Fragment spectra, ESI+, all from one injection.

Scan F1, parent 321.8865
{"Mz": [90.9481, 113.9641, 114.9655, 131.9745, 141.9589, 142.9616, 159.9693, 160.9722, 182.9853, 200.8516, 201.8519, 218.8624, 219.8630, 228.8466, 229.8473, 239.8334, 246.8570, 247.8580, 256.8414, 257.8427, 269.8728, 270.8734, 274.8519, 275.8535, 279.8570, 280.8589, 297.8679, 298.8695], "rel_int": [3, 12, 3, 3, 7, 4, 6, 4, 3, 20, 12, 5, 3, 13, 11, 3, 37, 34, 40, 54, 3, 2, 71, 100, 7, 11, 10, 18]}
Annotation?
Likely inorganic or metal-containing ion. RT 461 s.

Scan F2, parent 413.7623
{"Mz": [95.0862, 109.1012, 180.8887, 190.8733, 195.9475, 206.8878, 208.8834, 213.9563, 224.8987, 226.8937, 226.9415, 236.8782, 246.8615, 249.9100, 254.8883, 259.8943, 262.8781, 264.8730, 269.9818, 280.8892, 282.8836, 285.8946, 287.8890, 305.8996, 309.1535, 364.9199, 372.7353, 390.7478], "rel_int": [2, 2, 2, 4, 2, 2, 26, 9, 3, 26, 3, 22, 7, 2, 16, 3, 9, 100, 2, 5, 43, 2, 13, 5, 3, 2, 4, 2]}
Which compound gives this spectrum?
Likely inorganic or metal-containing ion. RT 473 s.

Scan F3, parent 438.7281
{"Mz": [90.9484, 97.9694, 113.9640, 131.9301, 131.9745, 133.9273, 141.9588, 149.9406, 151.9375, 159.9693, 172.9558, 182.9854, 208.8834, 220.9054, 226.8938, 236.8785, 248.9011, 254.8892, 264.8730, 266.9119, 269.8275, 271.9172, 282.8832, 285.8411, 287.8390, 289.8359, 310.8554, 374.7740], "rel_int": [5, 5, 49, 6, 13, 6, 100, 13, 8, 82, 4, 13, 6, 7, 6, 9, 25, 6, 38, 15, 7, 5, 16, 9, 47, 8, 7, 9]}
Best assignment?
Likely inorganic or metal-containing ion. RT 476 s.

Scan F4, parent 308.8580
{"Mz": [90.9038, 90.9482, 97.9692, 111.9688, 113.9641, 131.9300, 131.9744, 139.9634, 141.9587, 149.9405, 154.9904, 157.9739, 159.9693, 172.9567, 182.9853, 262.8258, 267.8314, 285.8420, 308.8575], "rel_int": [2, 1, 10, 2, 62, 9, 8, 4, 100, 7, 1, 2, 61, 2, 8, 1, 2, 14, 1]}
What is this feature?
Likely inorganic or metal-containing ion. RT 466 s.

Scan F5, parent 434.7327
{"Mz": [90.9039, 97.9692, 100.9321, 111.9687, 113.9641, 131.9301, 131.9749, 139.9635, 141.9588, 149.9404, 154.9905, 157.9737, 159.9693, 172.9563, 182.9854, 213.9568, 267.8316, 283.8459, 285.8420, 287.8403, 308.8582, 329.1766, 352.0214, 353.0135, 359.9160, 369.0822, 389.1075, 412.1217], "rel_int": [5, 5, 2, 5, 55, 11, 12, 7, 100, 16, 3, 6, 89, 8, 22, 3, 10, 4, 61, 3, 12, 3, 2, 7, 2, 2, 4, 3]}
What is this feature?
Likely inorganic or metal-containing ion. RT 475 s.

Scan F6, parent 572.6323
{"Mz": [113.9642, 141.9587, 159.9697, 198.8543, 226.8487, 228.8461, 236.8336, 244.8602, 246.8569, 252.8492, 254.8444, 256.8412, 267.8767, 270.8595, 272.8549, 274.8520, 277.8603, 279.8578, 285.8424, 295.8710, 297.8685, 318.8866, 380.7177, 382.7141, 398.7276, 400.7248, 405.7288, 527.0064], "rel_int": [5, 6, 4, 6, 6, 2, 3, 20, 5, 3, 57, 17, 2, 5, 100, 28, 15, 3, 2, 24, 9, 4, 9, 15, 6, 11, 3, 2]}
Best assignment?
Likely inorganic or metal-containing ion. RT 472 s.

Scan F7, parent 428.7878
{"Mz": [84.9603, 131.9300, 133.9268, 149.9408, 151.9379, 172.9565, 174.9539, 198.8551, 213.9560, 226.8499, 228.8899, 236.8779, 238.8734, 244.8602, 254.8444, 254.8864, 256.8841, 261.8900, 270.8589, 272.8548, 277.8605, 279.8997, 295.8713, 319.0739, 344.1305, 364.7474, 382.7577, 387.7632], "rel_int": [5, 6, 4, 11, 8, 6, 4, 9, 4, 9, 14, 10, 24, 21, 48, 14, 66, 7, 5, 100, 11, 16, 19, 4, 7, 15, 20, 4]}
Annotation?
Likely inorganic or metal-containing ion. RT 474 s.

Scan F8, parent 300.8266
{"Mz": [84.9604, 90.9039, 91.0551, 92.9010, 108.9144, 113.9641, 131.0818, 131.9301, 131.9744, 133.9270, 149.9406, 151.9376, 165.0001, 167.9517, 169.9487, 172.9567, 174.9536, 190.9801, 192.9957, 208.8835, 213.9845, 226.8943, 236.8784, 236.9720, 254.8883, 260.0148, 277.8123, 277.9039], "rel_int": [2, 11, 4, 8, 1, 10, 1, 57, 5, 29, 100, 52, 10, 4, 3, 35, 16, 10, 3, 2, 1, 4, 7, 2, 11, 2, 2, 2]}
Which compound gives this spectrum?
Likely inorganic or metal-containing ion. RT 462 s.

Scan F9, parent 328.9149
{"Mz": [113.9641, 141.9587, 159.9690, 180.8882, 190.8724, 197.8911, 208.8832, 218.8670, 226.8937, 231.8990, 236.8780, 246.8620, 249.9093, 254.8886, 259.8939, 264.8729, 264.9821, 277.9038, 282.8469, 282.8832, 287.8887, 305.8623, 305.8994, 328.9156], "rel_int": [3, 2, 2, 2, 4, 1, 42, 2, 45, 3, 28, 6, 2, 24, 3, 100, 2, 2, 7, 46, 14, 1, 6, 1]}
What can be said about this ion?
Likely inorganic or metal-containing ion. RT 468 s.

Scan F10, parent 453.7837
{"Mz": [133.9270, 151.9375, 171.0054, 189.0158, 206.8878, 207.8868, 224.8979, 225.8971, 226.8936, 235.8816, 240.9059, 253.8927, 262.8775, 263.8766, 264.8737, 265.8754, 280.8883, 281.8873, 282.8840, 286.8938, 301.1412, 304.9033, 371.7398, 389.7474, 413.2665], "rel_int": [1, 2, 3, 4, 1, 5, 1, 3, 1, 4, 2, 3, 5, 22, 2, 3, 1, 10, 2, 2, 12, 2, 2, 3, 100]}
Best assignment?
Likely inorganic or metal-containing ion. RT 463 s.

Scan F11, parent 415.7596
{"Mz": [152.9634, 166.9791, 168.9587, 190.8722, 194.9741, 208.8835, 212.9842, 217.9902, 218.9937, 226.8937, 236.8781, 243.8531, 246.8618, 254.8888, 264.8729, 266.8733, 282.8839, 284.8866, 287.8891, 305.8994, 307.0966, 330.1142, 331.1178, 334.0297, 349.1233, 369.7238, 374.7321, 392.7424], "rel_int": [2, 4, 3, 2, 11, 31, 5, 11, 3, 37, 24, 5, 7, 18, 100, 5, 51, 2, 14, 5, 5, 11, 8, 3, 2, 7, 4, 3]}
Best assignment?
Likely inorganic or metal-containing ion. RT 463 s.

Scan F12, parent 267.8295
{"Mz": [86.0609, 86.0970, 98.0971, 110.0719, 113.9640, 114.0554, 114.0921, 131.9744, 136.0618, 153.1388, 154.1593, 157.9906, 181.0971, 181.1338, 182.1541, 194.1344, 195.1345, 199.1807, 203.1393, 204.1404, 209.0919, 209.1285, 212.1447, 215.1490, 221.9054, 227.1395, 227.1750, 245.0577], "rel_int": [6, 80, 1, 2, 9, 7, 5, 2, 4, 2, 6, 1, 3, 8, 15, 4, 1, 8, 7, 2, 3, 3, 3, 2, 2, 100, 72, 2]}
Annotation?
No confident match or formula. RT 467 s.

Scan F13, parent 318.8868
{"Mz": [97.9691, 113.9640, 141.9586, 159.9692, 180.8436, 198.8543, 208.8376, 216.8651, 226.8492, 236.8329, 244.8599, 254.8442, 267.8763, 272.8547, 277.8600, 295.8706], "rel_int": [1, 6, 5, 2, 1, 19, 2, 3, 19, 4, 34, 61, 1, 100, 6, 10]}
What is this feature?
Likely inorganic or metal-containing ion. RT 471 s.

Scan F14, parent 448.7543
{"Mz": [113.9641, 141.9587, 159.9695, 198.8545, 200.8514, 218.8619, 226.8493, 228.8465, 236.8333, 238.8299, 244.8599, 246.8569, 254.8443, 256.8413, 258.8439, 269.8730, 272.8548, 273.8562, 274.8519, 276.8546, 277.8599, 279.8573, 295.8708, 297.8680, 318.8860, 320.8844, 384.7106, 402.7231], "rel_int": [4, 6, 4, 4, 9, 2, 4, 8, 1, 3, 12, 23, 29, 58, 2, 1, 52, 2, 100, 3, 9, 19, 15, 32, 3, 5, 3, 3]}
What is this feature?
Likely inorganic or metal-containing ion. RT 472 s.

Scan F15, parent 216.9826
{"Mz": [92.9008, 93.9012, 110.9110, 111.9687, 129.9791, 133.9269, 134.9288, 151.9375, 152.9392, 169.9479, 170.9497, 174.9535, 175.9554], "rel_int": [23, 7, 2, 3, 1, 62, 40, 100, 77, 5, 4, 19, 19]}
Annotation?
Likely inorganic or metal-containing ion. RT 473 s.

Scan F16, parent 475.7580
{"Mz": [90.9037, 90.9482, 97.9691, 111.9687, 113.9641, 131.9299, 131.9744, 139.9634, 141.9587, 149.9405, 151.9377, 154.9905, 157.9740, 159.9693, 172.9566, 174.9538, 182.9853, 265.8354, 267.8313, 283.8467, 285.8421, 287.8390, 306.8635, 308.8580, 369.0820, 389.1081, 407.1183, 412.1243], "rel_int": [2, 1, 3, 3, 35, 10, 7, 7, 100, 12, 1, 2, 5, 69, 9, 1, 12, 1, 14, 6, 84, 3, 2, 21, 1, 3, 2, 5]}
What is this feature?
Likely inorganic or metal-containing ion. RT 466 s.

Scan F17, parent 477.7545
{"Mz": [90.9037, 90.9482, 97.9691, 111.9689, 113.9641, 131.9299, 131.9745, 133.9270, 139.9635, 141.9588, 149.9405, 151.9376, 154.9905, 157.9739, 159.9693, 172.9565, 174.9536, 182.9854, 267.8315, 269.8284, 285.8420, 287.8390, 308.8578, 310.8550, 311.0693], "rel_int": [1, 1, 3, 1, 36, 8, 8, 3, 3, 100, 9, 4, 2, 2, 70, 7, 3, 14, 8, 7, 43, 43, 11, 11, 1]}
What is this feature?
Likely inorganic or metal-containing ion. RT 465 s.

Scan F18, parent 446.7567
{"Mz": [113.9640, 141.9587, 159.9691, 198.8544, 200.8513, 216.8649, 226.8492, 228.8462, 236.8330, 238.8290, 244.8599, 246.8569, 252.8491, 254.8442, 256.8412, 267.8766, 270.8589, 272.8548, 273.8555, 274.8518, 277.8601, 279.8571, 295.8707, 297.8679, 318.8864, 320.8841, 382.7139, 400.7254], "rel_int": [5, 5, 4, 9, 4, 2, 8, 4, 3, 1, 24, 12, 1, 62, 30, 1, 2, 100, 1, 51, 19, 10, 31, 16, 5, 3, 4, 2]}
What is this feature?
Likely inorganic or metal-containing ion. RT 459 s.

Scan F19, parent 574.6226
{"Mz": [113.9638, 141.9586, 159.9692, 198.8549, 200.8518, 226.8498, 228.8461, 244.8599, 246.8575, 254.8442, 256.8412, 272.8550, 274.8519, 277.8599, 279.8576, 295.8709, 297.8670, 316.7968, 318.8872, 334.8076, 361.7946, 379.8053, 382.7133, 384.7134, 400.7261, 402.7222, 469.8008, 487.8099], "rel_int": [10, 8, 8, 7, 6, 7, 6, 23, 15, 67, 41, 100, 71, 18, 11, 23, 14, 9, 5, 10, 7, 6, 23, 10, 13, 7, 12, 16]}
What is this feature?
Likely inorganic or metal-containing ion. RT 469 s.

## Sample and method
Mass spectrometer: Q Exactive
Medium: iron-free medium
Extract: PPL SPE, not acidified
Method: native ESI with post-column iron addition
Run type: medium control
Data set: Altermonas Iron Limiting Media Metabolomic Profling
